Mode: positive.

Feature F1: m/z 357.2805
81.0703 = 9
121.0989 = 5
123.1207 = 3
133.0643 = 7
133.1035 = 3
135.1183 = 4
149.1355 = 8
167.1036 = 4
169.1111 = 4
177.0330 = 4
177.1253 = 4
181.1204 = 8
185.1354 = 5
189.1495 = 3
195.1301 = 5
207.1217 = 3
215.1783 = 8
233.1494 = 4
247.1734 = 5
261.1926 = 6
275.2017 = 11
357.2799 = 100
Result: Composition C24H37O2+; not identified further. A better scan would help confirm this. It comes off at 5.2 min.

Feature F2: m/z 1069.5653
111.0320 = 11
141.0155 = 11
145.0505 = 75 C6H9O4+
146.0479 = 15
147.0654 = 13 C6H11O4+
207.1788 = 13
217.1993 = 13
336.2947 = 11
405.3495 = 23 C30H45+
423.3612 = 100 C30H47O+
424.2577 = 15
424.3636 = 37
537.3100 = 12
549.3881 = 14
567.4116 = 30
568.4111 = 23
585.4259 = 22
732.4699 = 11
734.5043 = 12
743.4624 = 14 C39H67O13+
761.4430 = 19 C42H65O12+
925.4763 = 14 C47H73O18+
Result: [M+H]+ of C54H84O21; a weak lead is Soyasaponin bg, CC1=C(O)C(=O)CC(OC2CC(C)(C)CC3C4=CCC5C6(C)CCC(OC7OC(C(=O)O)C(O)C(O)C7OC7OC(CO)C(O)C(O)C7OC7OC(C)C(O)C(O)C7O)C(C)(CO)C6CCC5(C)C4(C)CCC23C)O1 or something close to it. Class: Prenol lipids. Estimated probability 0.67. It comes off at 4.9 min.
Structure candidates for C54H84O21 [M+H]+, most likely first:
  Soyasaponin bg, CC1=C(O)C(=O)CC(OC2CC(C)(C)CC3C4=CCC5C6(C)CCC(OC7OC(C(=O)O)C(O)C(O)C7OC7OC(CO)C(O)C(O)C7OC7OC(C)C(O)C(O)C7O)C(C)(CO)C6CCC5(C)C4(C)CCC23C)O1, p=0.67
  something else, p=0.33

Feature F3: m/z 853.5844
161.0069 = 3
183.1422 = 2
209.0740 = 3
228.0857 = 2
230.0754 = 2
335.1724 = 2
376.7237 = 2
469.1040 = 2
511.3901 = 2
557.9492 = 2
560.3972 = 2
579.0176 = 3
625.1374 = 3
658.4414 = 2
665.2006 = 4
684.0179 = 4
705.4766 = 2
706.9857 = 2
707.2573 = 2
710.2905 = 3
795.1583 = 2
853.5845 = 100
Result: Composition C42H86NaO15+; not identified further. This ion alone may not settle the call. It comes off at 5.9 min.

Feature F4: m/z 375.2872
108.0906 = 9
109.1035 = 9
115.0549 = 6 C9H7+
119.0848 = 6 C9H11+
147.1208 = 10
166.1222 = 8
189.1645 = 15 C14H21+
191.1508 = 8
195.1176 = 9 C15H15+
195.1387 = 7 C12H19O2+
197.1317 = 8 C15H17+
209.1548 = 7 C13H21O2+
244.2138 = 6
245.2288 = 6 C18H29+
251.0994 = 7
334.0497 = 9
339.2572 = 20
352.1359 = 6
357.2782 = 100 C24H37O2+ loss of H2O
358.1528 = 10
358.2746 = 16
368.9548 = 6
Result: Tentative composition C24H39O3+. Class: Steroids and steroid derivatives. Estimated probability 0.66. It comes off at 5.2 min.

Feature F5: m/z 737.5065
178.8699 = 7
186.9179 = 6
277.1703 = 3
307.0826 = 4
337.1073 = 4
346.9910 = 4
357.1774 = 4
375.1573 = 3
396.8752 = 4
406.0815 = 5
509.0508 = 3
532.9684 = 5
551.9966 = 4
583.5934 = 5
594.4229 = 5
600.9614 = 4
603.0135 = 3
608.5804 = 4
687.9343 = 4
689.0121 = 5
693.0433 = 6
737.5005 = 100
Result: Composition C36H74NaO13+; not identified further. This ion alone may not settle the call. It comes off at 5.4 min.

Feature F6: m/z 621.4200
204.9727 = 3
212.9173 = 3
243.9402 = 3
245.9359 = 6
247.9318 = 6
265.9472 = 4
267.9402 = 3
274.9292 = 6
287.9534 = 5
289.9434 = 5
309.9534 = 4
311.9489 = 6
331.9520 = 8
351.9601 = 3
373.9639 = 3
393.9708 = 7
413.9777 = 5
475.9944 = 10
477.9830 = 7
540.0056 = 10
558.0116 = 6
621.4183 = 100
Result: Composition C30H62NaO11+; not identified further. This ion alone may not settle the call. It comes off at 4.9 min.

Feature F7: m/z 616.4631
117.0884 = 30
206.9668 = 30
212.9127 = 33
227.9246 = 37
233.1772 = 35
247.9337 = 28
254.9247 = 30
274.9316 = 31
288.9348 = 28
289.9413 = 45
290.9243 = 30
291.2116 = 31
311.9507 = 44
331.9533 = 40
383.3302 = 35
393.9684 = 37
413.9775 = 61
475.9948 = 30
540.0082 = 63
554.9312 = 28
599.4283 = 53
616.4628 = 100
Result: Composition C30H66NO11+; not identified further. A better scan would help confirm this. Some main peaks are unassigned, so the spectrum may be mixed. It comes off at 4.8 min.

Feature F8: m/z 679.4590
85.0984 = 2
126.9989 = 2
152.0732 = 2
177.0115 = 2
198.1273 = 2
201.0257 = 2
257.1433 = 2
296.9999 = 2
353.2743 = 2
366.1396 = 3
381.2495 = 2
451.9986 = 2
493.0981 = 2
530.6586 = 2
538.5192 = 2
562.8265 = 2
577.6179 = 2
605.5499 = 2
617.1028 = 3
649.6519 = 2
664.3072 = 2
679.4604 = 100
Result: Tentative composition C33H68NaO12+. This ion alone may not settle the call. It comes off at 5.2 min.

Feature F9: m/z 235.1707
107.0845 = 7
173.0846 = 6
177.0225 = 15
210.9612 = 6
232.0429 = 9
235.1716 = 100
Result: Tentative composition C15H23O2+. A better scan would help confirm this. It comes off at 5.7 min.

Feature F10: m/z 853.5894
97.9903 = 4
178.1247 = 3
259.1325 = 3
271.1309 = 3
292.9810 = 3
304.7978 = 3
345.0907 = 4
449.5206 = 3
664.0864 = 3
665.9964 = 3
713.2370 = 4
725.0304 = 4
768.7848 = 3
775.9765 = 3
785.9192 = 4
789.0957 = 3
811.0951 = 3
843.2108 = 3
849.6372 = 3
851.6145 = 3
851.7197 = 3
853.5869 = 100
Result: Tentative composition C42H86NaO15+. This ion alone may not settle the call. It comes off at 5.9 min.

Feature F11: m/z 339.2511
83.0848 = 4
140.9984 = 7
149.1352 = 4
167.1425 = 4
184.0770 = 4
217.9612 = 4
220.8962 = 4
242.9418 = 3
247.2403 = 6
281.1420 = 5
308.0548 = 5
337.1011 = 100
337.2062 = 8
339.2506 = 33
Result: Tentative composition C18H36NaO4+. A better scan would help confirm this. Some main peaks are unassigned, so the spectrum may be mixed. It comes off at 5.5 min.

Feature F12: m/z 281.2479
81.0711 = 19 C6H9+
83.0856 = 32 C6H11+
95.0871 = 26
97.1023 = 51 C7H13+
107.0870 = 15 C8H11+
109.1018 = 26 C8H13+
111.1177 = 32 C8H15+
119.0859 = 15 C9H11+
125.1318 = 18 C9H17+
133.0993 = 22
137.1320 = 14 C10H17+
147.1202 = 20
149.1316 = 13 C11H17+
155.1067 = 17 C9H15O2+
161.1327 = 16
165.1273 = 23 C11H17O+
165.1666 = 14
179.1455 = 14
193.1575 = 15
245.2256 = 53 C18H29+ loss of 2 H2O
263.2360 = 100 C18H31O+ loss of H2O
264.2397 = 22
Result: Ion C18H33O2+, likely [M+H]+ of C18H32O2; structure open. Class: Fatty Acyls. Estimated probability 0.82. It comes off at 6.0 min.

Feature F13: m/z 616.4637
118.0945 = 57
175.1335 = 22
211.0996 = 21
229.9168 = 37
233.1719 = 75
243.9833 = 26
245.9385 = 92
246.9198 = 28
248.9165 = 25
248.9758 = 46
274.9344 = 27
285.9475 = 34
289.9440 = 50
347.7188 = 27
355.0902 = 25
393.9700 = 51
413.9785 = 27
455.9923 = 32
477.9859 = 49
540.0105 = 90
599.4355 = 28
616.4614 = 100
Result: Tentative composition C30H66NO11+. A better scan would help confirm this. Some main peaks are unassigned, so the spectrum may be mixed. It comes off at 4.9 min.

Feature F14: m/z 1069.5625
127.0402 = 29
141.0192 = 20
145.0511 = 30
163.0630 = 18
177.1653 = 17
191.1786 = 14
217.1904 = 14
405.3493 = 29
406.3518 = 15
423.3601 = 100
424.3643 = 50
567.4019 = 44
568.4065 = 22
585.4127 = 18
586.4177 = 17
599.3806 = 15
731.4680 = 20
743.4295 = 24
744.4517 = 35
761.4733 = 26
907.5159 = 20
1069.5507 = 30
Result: [M+H]+ of C54H84O21; probably Soyasaponin bg, CC1=C(O)C(=O)CC(OC2CC(C)(C)CC3C4=CCC5C6(C)CCC(OC7OC(C(=O)O)C(O)C(O)C7OC7OC(CO)C(O)C(O)C7OC7OC(C)C(O)C(O)C7O)C(C)(CO)C6CCC5(C)C4(C)CCC23C)O1 or a near isomer. It comes off at 4.9 min.

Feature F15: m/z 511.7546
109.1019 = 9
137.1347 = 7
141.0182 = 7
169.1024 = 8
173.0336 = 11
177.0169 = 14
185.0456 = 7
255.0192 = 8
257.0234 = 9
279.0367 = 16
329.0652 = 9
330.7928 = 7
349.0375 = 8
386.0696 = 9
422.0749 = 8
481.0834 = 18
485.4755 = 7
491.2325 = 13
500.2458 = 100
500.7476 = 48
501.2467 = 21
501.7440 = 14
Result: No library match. No formula scored well. Low-mass fragments fit 169.1024 C13H13+, 109.1019 C8H13+. It comes off at 4.6 min.

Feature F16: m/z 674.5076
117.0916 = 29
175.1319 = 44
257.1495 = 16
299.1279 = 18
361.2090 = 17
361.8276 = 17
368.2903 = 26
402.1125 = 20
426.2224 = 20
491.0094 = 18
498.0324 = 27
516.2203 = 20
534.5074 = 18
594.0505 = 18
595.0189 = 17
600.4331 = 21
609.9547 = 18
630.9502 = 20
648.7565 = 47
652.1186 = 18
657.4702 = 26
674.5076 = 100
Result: Tentative composition C33H72NO12+. A better scan would help confirm this. It comes off at 5.1 min.

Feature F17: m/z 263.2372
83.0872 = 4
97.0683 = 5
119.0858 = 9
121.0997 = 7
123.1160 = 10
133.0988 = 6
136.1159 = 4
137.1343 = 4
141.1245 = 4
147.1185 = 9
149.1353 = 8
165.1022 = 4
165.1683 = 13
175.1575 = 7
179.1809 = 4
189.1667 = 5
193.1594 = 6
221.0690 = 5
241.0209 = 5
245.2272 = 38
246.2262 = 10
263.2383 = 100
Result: Composition C18H31O+; not identified further. It comes off at 6.0 min.

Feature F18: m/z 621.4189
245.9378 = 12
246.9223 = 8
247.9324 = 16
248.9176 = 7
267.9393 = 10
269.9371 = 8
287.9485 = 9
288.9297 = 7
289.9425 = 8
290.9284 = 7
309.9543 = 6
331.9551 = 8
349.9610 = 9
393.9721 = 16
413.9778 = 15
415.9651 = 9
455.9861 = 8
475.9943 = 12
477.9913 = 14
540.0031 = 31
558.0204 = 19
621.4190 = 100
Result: Composition C30H62NaO11+; not identified further. This ion alone may not settle the call. Some main peaks are unassigned, so the spectrum may be mixed. It comes off at 4.8 min.

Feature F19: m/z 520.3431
120.9647 = 7
123.1131 = 6
184.0746 = 100 C5H15NO4P+
212.9888 = 7
237.0251 = 7
241.0533 = 7
254.9547 = 9
316.9139 = 6
353.2032 = 6
357.2052 = 8 C15H34O7P+
359.2002 = 6 C18H32O5P+
370.1418 = 6
374.1766 = 6
437.0516 = 10
438.1550 = 7
458.1741 = 6
458.7027 = 11
493.9951 = 11
499.0183 = 7
502.3250 = 6
515.8575 = 8
520.3382 = 18 C26H51NO7P+ (precursor)
Result: Tentatively the lipid LPC 18:2 (C26H50NO7P, [M+H]+). Estimated probability 0.56. It comes off at 5.7 min.

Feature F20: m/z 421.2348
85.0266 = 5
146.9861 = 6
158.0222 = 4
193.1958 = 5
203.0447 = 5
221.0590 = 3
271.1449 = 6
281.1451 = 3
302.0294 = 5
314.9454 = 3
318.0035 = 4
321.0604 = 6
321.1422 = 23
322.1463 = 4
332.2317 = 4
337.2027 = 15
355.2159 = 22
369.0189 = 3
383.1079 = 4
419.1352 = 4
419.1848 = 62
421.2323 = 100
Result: Tentative composition C18H39NaO7P+. It comes off at 6.0 min.

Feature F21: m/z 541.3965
117.0910 = 100 C6H13O2+
173.1185 = 11 C9H17O3+
175.1340 = 32 C9H19O3+
204.9018 = 9
205.0735 = 9
229.9821 = 11
235.0623 = 8
244.9705 = 10
275.0453 = 12
286.9068 = 11
291.2116 = 15 C22H27+
295.0099 = 9
337.2061 = 11
341.0329 = 17
366.3047 = 9
376.9473 = 11
401.2107 = 11
433.9497 = 13
448.9024 = 10
483.0201 = 9
489.9352 = 14
512.0110 = 11
Result: [M+H]+ of C27H56O10; a weak lead is PPG (9), CC(O)COC(C)COC(C)COC(C)COC(C)COC(C)COC(C)COC(C)COC(C)CO or something close to it. Class: Organooxygen compounds. Estimated probability 0.54. It comes off at 4.6 min.
Structure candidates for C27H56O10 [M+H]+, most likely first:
  PPG (9), CC(O)COC(C)COC(C)COC(C)COC(C)COC(C)COC(C)COC(C)COC(C)CO, p=0.47
  something else, p=0.53

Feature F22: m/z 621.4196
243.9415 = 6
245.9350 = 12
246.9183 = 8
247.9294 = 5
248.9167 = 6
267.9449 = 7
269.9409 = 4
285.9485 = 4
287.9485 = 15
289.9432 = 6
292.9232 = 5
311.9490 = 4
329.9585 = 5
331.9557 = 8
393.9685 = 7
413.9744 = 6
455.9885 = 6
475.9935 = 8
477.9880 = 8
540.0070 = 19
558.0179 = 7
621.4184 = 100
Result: Composition C30H62NaO11+; not identified further. This ion alone may not settle the call. It comes off at 4.9 min.

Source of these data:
Source: Homo sapiens
Instrument: impact
Material: feces
Clinical group: healthy
Time: day 12
Extract: ethanol-water (9:1)
Method: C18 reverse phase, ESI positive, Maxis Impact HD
Dataset: Malawi Legume Study
Keywords: Stool, metabolomics
Repository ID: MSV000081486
